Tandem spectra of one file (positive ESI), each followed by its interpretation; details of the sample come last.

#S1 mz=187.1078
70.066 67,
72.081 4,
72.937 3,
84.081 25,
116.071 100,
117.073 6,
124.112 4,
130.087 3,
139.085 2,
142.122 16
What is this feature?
[M+H]+ of C8H14N2O3; probably Alanyl-proline, CC(N)C(=O)N1CCCC1C(=O)O or a near isomer. Confidence 0.71. RT = 0.3 min.
Chance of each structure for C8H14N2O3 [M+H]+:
  Alanyl-proline, CC(N)C(=O)N1CCCC1C(=O)O: 0.71
  other: 0.29
Fragment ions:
  m/z 116.071 C5H10NO2+
  m/z 84.081 C5H10N+
  m/z 70.066 C4H8N+

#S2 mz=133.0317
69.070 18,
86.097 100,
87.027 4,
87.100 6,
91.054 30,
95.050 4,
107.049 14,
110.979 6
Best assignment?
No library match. No formula scored well. Low-mass fragments fit 69.070 C5H9+. RT = 0.3 min

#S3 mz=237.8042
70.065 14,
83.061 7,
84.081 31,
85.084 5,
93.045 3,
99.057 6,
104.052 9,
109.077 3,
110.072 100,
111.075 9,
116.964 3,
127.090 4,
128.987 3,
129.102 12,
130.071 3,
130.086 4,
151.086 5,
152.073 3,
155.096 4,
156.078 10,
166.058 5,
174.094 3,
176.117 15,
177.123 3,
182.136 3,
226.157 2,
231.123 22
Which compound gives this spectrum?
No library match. No formula scored well. RT = 0.5 min

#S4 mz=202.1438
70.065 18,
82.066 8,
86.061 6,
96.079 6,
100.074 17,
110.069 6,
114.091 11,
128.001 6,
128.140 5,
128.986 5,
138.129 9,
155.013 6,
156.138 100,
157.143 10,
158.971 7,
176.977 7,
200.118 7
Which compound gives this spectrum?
Ion C10H20NO3+, likely [M+H]+ of C10H19NO3; structure open. A better scan would help confirm this. Confidence 0.92. RT = 0.7 min.
Chance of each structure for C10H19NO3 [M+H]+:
  CC(=O)C(C)NC(CC(C)C)C(=O)O (in silico): 0.07
  CCC(C)C(NC(C)C(C)=O)C(=O)O (in silico): 0.06
  other: 0.87
Fragment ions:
  m/z 156.138 C9H18NO+
  m/z 114.091 C6H12NO+
  m/z 82.066 C5H8N+
  m/z 70.065 C4H8N+

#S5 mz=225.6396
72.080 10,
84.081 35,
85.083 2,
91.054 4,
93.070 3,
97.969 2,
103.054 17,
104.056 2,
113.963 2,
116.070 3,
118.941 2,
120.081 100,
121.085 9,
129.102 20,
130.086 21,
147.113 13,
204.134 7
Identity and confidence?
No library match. No formula scored well. RT = 1.4 min

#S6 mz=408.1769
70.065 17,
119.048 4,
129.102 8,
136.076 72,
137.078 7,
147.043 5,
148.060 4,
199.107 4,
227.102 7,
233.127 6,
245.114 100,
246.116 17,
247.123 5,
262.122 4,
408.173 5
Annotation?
[M+H]+ of C19H25N3O7; probably Tyr-Pro-Glu, NC(Cc1ccc(O)cc1)C(=O)N1CCCC1C(=O)NC(CCC(=O)O)C(=O)O or a near isomer. Confidence 0.74. RT = 1.6 min.
Chance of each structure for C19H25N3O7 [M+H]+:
  Tyr-Pro-Glu, NC(Cc1ccc(O)cc1)C(=O)N1CCCC1C(=O)NC(CCC(=O)O)C(=O)O: 0.74
  other: 0.26
Fragment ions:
  m/z 408.173 precursor
  m/z 262.122 C18H16NO+
  m/z 247.123 C17H15N2+
  m/z 245.114 C10H17N2O5+
  m/z 227.102 C10H15N2O4+
  m/z 199.107 C9H15N2O3+
  m/z 147.043 C9H7O2+
  m/z 136.076 C8H10NO+
  m/z 129.102 C6H13N2O+
  m/z 119.048 C8H7O+
  m/z 70.065 C4H8N+

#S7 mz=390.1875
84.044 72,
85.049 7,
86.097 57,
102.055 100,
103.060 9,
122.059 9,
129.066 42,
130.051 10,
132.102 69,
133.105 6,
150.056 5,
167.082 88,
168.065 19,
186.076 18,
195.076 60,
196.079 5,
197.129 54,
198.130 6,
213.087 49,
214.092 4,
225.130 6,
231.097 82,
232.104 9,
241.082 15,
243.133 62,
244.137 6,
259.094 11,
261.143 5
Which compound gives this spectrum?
Tentatively Glu-Glu-Ile, CCC(C)C(NC(=O)C(CCC(=O)O)NC(=O)C(N)CCC(=O)O)C(=O)O or a related isomer (C16H27N3O8, [M+H]+). Confidence 0.52. RT = 2.1 min.
Chance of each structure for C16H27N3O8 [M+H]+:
  Glu-Glu-Leu, CC(C)CC(NC(=O)C(CCC(=O)O)NC(=O)C(N)CCC(=O)O)C(=O)O: 0.30
  Glu-Glu-Ile, CCC(C)C(NC(=O)C(CCC(=O)O)NC(=O)C(N)CCC(=O)O)C(=O)O: 0.08
  other: 0.62
Fragment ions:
  m/z 243.133 C11H19N2O4+
  m/z 241.082 C10H13N2O5+
  m/z 231.097 C9H15N2O5+
  m/z 213.087 C9H13N2O4+
  m/z 197.129 C10H17N2O2+
  m/z 195.076 C9H11N2O3+
  m/z 186.076 C8H12NO4+
  m/z 168.065 C8H10NO3+
  m/z 167.082 C8H11N2O2+
  m/z 132.102 C6H14NO2+
  m/z 129.066 C5H9N2O2+
  m/z 122.059 C7H8NO+
  m/z 102.055 C4H8NO2+
  m/z 86.097 C5H12N+
  m/z 84.044 C4H6NO+

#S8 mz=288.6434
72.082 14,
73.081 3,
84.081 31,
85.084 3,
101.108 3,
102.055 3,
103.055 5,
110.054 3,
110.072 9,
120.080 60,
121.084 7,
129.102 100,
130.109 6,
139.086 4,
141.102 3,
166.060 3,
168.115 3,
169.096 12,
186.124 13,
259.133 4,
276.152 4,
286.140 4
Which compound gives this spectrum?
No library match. No formula scored well. Low-mass fragments fit 84.081 C5H10N+. RT = 2.2 min

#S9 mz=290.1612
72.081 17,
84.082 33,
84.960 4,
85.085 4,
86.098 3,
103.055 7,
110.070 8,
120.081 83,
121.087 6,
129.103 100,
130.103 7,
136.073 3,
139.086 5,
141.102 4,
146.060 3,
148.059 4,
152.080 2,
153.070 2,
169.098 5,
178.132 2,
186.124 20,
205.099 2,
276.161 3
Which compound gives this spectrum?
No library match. No formula scored well. Low-mass fragments fit 129.103 C6H13N2O+, 120.081 C8H10N+, 72.081 C4H10N+. RT = 2.2 min

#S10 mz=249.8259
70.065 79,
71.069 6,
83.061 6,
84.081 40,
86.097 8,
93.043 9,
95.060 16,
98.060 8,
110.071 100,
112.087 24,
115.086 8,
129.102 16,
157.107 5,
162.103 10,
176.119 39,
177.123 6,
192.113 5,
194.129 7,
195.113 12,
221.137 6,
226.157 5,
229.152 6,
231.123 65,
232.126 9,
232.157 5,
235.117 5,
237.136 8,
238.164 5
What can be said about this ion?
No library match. No formula scored well. RT = 2.8 min

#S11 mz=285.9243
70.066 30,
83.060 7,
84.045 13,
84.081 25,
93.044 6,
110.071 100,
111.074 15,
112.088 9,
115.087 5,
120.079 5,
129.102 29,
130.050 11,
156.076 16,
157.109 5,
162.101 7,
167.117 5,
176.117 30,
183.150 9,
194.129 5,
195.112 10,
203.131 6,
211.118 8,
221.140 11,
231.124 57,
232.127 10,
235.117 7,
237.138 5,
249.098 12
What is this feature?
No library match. No formula scored well. Low-mass fragments fit 84.081 C5H10N+, 84.045 C4H6NO+, 83.060 C4H7N2+, 70.066 C4H8N+. RT = 2.8 min

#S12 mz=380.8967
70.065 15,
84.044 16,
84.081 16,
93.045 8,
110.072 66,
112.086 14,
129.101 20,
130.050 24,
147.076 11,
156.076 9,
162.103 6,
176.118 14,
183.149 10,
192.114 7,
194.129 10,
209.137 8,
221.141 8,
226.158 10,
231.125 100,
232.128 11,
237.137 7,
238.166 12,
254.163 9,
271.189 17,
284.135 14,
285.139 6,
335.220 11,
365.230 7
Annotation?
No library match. No formula scored well. Low-mass fragments fit 156.076 C6H10N3O2+, 147.076 C5H11N2O3+, 130.050 C5H8NO3+, 110.072 C5H8N3+, 84.044 C4H6NO+, 70.065 C4H8N+. RT = 2.8 min

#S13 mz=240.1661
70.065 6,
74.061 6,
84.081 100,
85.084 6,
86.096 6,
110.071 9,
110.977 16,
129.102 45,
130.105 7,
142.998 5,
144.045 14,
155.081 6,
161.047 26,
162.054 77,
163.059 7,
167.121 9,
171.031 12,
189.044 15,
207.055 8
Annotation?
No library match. No formula scored well. RT = 2.9 min

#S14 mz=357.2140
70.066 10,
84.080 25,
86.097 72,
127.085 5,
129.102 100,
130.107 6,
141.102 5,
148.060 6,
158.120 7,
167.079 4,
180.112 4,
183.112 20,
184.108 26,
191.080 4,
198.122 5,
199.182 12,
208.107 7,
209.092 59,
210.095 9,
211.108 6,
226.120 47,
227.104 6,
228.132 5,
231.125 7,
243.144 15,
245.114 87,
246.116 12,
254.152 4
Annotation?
Best ion formula, uncertain: C16H29N4O5+. Confidence 0.70. RT = 2.9 min.
Fragment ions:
  m/z 245.114 C10H17N2O5+
  m/z 227.104 C10H15N2O4+
  m/z 226.120 C10H16N3O3+
  m/z 211.108 C10H15N2O3+
  m/z 209.092 C10H13N2O3+
  m/z 184.108 C8H14N3O2+
  m/z 148.060 C5H10NO4+
  m/z 141.102 C7H13N2O+
  m/z 129.102 C6H13N2O+
  m/z 86.097 C5H12N+
  m/z 84.080 C5H10N+
  m/z 70.066 C4H8N+

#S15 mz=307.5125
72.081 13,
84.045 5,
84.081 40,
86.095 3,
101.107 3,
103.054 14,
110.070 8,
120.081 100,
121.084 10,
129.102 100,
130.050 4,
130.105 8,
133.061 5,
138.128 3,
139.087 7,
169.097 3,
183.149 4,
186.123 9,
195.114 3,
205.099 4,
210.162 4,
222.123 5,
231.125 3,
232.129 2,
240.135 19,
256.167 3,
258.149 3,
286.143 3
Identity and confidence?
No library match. No formula scored well. Low-mass fragments fit 103.054 C8H7+, 84.081 C5H10N+, 72.081 C4H10N+. RT = 3.0 min

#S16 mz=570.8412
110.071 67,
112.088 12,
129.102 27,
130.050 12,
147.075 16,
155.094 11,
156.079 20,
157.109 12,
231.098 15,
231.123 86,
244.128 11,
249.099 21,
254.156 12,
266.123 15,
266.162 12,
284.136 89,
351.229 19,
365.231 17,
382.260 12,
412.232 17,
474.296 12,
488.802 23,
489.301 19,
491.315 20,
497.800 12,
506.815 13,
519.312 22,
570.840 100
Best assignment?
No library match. No formula scored well. Low-mass fragments fit 157.109 C6H13N4O+, 130.050 C5H8NO3+, 129.102 C6H13N2O+, 110.071 C5H8N3+. RT = 3.0 min

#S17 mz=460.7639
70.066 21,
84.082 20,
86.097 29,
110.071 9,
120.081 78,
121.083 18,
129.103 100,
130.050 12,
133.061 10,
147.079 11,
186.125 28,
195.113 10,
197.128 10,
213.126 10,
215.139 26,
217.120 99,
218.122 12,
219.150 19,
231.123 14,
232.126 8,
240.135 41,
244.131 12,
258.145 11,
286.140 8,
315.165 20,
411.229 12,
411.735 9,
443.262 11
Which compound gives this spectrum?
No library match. No formula scored well. Low-mass fragments fit 130.050 C5H8NO3+, 129.103 C6H13N2O+, 120.081 C8H10N+, 86.097 C5H12N+. RT = 3.0 min

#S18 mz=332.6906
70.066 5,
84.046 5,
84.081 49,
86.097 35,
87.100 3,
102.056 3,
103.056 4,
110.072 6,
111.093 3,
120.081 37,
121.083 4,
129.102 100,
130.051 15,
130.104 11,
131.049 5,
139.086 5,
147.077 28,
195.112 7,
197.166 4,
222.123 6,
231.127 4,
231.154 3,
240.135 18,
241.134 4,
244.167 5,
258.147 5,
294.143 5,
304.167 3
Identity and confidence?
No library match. No formula scored well. Low-mass fragments fit 129.102 C6H13N2O+, 120.081 C8H10N+, 86.097 C5H12N+, 84.081 C5H10N+. RT = 3.0 min

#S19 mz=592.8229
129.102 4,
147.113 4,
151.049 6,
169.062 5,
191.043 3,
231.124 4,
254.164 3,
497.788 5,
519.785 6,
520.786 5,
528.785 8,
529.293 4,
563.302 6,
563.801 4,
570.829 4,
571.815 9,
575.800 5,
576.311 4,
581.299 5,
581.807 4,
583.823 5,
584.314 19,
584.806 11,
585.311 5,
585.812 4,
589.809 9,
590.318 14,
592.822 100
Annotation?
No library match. No formula scored well. Low-mass fragments fit 147.113 C6H15N2O2+, 129.102 C6H13N2O+. RT = 3.0 min

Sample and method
Source given for the study: food metagenome
MS platform: maXis
Preparation in this study: Ethanol extraction; C18 reversed-phase UPLC with Bruker maXis Impact QTOF mass spectrometry.
Method: C18 RP-UPLC, Bruker maXis Impact QTOF
Material: food
Extract: ethanol
Project: ONR - Human Diet - QTOF
